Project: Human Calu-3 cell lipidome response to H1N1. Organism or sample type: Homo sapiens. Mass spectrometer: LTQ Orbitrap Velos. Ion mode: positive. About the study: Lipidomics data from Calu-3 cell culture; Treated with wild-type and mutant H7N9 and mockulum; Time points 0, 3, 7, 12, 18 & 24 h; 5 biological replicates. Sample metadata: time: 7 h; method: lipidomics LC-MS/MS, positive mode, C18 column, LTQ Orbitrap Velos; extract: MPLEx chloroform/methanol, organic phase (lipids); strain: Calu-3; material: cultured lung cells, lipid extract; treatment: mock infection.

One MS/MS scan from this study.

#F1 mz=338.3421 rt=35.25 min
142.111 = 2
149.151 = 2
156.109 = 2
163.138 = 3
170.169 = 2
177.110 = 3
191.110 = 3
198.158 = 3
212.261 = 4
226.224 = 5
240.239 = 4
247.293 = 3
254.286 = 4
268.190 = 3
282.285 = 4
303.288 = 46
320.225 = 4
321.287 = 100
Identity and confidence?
Ion formula C22H44NO+; adduct and structure open. A better scan would help confirm this. Much of the strong signal is not assigned to this ion.
